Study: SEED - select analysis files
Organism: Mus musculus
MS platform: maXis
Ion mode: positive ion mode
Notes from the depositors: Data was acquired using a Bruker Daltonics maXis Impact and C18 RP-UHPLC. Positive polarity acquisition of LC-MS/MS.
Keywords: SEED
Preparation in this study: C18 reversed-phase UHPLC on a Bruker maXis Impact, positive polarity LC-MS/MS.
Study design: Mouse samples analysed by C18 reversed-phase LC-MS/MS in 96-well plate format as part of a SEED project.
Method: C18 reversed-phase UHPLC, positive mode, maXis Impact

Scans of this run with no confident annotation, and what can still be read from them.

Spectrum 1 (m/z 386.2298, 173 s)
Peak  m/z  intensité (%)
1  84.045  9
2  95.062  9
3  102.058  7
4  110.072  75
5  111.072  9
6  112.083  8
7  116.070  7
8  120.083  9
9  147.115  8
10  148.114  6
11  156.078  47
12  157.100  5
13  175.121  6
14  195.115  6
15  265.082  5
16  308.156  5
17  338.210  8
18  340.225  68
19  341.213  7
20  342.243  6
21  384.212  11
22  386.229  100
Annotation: Fragment formulas: 340.225 C17H30N3O4+, 156.078 C6H10N3O2+, 110.072 C5H8N3+, 84.045 C4H6NO+. Tentative composition C18H32N3O6+. Class: Carboxylic acids and derivatives. Confidence 0.62.

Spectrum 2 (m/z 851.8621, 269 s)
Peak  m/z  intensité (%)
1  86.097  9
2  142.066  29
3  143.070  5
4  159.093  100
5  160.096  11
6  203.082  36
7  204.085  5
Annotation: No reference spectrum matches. Formula: undetermined. By mass alone: 142.066 C10H8N+, 86.097 C5H12N+.

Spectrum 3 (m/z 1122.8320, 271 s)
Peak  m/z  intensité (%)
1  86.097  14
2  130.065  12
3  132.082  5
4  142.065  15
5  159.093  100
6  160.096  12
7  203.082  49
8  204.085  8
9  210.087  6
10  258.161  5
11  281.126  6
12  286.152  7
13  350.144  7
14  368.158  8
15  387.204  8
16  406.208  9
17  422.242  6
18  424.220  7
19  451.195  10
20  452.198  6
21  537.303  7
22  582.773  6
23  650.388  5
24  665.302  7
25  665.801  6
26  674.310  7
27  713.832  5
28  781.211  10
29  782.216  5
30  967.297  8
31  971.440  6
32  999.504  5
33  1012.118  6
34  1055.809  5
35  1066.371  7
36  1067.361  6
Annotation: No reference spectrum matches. Formula: undetermined. By mass alone: 132.082 C9H10N+, 86.097 C5H12N+.

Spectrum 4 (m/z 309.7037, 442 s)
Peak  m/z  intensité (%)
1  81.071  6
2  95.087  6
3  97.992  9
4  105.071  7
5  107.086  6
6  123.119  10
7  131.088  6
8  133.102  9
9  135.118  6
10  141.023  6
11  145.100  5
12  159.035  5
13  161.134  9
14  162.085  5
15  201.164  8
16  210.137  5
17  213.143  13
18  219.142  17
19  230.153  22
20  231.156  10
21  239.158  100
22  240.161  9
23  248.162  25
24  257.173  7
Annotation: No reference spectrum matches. Formula: undetermined. By mass alone: 107.086 C8H11+, 105.071 C8H9+, 95.087 C7H11+, 81.071 C6H9+.

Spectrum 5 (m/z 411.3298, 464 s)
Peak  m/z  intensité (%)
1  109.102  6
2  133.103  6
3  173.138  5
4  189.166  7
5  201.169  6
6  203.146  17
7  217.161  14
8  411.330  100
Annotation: Peaks explained: 217.161 C15H21O+, 189.166 C14H21+, 133.103 C10H13+, 109.102 C8H13+. Ion formula C28H43O2+; adduct and structure open. Confidence 1.00.

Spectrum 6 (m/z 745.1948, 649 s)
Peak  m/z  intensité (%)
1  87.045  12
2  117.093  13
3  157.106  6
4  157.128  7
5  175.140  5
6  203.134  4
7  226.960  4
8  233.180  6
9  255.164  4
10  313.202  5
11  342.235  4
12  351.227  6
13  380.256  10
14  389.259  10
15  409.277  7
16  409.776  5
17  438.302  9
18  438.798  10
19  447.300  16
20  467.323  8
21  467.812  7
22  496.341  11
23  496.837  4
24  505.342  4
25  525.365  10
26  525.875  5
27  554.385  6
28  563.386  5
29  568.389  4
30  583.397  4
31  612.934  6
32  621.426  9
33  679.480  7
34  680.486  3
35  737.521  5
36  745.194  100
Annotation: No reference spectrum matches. Formula: undetermined. By mass alone: 117.093 C6H13O2+, 87.045 C4H7O2+.

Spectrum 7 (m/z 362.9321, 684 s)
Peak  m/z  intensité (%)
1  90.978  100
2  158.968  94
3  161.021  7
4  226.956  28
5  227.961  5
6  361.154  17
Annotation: Likely inorganic or metal-containing ion. Confidence 0.80.
